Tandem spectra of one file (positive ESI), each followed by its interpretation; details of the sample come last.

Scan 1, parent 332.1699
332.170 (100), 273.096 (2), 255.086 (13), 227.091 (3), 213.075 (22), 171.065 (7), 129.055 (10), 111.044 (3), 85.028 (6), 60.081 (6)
Likely the lipid CAR 8:2;O3 (C15H25NO7, [M+H]+). RT = 7.9 min.
Peak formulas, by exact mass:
- m/z 60.081 C3H10N+
- m/z 85.028 C4H5O2+
- m/z 111.044 C6H7O2+
- m/z 129.055 C6H9O3+
- m/z 171.065 C8H11O4+
- m/z 213.075 C10H13O5+
- m/z 227.091 C11H15O5+
- m/z 255.086 C12H15O6+ (C3H11NO lost)
- m/z 273.096 C12H17O7+ (C3H9N lost)
- m/z 332.170 precursor

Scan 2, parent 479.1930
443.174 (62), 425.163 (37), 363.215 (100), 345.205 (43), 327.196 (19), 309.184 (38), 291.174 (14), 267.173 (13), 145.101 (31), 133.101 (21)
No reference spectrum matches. Formula: undetermined. Precursor loses 2 H2O to 443.174, 3 H2O to 425.163. Low-mass fragments fit 145.101 C11H13+, 133.101 C10H13+. RT = 7.9 min

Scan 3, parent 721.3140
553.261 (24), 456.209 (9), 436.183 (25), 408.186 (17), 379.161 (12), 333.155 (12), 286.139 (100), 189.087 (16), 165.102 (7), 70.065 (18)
Likely formula C31H44N8O12 ([M+H]+, ion C31H45N8O12+). RT = 7.7 min.
Peak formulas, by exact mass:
- m/z 70.065 C4H8N+
- m/z 165.102 C9H13N2O+
- m/z 189.087 C7H13N2O4+
- m/z 286.139 C12H20N3O5+
- m/z 456.209 C19H30N5O8+
- m/z 553.261 C24H37N6O9+
Possible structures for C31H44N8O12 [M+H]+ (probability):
- O=C(O)CNC(=O)C1CC(O)CN1C(=O)C1CCCN1C(=O)CNC(=O)C1CC(O)CN1C(=O)C1CCCN1C(=O)CNC(=O)C1CCC(=O)N1 (in silico) (10%)
- something else (90%)

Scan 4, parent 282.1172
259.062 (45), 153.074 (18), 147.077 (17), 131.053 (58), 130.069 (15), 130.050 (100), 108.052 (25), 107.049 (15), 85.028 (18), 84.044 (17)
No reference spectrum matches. Formula: undetermined. Precursor loses C5H7NO3 to 153.074. Low-mass fragments fit 147.077 C5H11N2O3+, 130.050 C5H8NO3+, 107.049 C7H7O+, 85.028 C4H5O2+, 84.044 C4H6NO+. RT = 7.7 min

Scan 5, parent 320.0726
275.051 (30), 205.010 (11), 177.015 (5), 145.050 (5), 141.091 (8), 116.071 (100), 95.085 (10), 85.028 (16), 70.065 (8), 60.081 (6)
Likely formula C11H17N3O4S2 ([M+H]+, ion C11H18N3O4S2+). Likely class: Carboxylic acids and derivatives. RT = 7.7 min.
Peak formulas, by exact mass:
- m/z 60.081 C3H10N+
- m/z 70.065 C4H8N+
- m/z 85.028 C4H5O2+
- m/z 95.085 C7H11+
- m/z 116.071 C5H10NO2+
- m/z 141.091 C8H13O2+
- m/z 145.050 C6H9O4+
- m/z 177.015 C5H9N2OS2+
- m/z 205.010 C6H9N2O2S2+
- m/z 275.051 C10H15N2O3S2+ (CH3NO lost)
Possible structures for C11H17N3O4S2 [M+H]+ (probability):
- NC1CSSCC(C(=O)N2CCCC2C(=O)O)NC1=O (in silico) (13%)
- something else (87%)

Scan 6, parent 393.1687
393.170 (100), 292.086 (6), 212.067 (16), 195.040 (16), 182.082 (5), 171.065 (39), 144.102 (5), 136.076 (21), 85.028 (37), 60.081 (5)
Likely formula C16H28N2O7S ([M+H]+, ion C16H29N2O7S+). Likely class: Carboxylic acids and derivatives. This scan alone may not settle the call. RT = 7.8 min.
Peak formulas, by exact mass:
- m/z 60.081 C3H10N+
- m/z 85.028 C4H5O2+
- m/z 136.076 C8H10NO+
- m/z 144.102 C7H14NO2+
- m/z 171.065 C8H11O4+
- m/z 182.082 C9H12NO3+
- m/z 195.040 C8H7N2O4+
- m/z 292.086 C11H18NO6S+
- m/z 393.170 precursor
Possible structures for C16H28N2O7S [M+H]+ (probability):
- CC(=O)NC(CSC(C)CC(=O)OC(CC(=O)[O-])C[N+](C)(C)C)C(=O)O (in silico) (11%)
- CC(=O)NC(CSCC(C)C(=O)OC(CC(=O)[O-])C[N+](C)(C)C)C(=O)O (in silico) (3%)
- something else (86%)

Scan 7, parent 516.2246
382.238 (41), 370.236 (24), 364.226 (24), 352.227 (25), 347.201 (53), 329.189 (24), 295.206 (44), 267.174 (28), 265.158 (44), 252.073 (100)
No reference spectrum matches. Formula: undetermined. RT = 7.7 min

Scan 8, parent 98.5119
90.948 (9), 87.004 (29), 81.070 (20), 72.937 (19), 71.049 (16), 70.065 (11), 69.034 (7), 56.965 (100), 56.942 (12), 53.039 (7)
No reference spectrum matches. Formula: undetermined. RT = 7.8 min

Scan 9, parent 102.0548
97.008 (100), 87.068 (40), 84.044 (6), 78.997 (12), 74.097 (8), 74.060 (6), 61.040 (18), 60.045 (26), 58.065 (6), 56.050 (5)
Likely formula C4H7NO2 ([M+H]+, ion C4H8NO2+). RT = 7.8 min

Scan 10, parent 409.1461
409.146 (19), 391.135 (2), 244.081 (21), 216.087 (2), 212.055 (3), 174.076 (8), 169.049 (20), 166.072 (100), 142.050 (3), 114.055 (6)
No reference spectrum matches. Tentative formulas, best first: C16H21N6O7+ 0.65. The first would be C16H20N6O7 as [M+H]+. Assuming C16H21N6O7+: fragment formulas: 244.081 C10H14NO6+, 174.076 C7H12NO4+, 169.049 C8H9O4+, 166.072 C6H8N5O+, 114.055 C5H8NO2+. RT = 7.8 min

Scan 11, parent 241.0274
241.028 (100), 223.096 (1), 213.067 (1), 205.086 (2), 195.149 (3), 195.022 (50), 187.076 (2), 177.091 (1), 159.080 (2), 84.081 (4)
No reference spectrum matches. Tentative formulas, best first: C9H9N2O4S+ 0.29. Precursor loses CH2O2 to 195.022. RT = 7.7 min

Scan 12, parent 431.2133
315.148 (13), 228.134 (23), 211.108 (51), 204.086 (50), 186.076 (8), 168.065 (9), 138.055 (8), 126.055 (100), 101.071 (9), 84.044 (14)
Ion formula probably C18H31N4O8+. RT = 7.8 min.
Peak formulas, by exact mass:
- m/z 84.044 C4H6NO+
- m/z 101.071 C4H9N2O+
- m/z 126.055 C6H8NO2+
- m/z 138.055 C7H8NO2+
- m/z 168.065 C8H10NO3+
- m/z 186.076 C8H12NO4+
- m/z 204.086 C8H14NO5+
- m/z 211.108 C10H15N2O3+
- m/z 228.134 C10H18N3O3+

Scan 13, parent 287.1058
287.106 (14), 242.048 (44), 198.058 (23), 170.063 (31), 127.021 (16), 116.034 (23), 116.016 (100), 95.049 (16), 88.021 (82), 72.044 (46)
Likely formula C12H18N2O4S ([M+H]+, ion C12H19N2O4S+). RT = 7.8 min.
Peak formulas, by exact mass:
- m/z 72.044 C3H6NO+
- m/z 88.021 C3H6NS+
- m/z 95.049 C6H7O+
- m/z 116.016 C4H6NOS+
- m/z 116.034 C4H6NO3+
- m/z 127.021 C6H7OS+
- m/z 170.063 C8H12NOS+
- m/z 198.058 C9H12NO2S+ (C3H7NO2 lost)
- m/z 242.048 C10H12NO4S+ (C2H7N lost)
- m/z 287.106 precursor
Possible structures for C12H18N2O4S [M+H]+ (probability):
- CN(C)Cc1ccc(CSCCNC(=O)C(=O)O)o1 (in silico) (22%)
- something else (78%)

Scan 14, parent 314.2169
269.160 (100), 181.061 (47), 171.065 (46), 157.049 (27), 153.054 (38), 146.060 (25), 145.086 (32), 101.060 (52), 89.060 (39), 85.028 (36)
Ion formula probably C13H32NO7+. This spectrum alone may not be enough to confirm it. RT = 7.8 min.
Peak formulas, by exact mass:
- m/z 85.028 C4H5O2+
- m/z 89.060 C4H9O2+
- m/z 101.060 C5H9O2+
- m/z 145.086 C7H13O3+
- m/z 153.054 C8H9O3+
- m/z 157.049 C7H9O4+
- m/z 171.065 C8H11O4+
- m/z 269.160 C11H25O7+ (C2H7N lost)

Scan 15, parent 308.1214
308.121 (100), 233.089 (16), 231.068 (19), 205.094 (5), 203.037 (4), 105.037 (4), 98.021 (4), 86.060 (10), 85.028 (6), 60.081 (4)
Likely formula C12H19N3O5 ([M+Na]+, ion C12H19N3NaO5+). RT = 7.9 min.
Peak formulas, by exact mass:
- m/z 60.081 C3H10N+
- m/z 85.028 C4H5O2+
- m/z 86.060 C4H8NO+
- m/z 98.021 C2H5NNaO2+
- m/z 205.094 C9H14N2NaO2+
- m/z 233.089 C10H14N2NaO3+ (C2H5NO2 lost)
- m/z 308.121 precursor
Possible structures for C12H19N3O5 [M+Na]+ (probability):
- CC(C)C(NC(=O)C1CCC(=O)N1)C(=O)NCC(=O)O (in silico) (12%)
- something else (88%)

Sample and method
Sample origin: Homo sapiens
Sample metadata: method: LC-MS/MS positive, data-dependent MS2 setting IE0; material: meconium
Study: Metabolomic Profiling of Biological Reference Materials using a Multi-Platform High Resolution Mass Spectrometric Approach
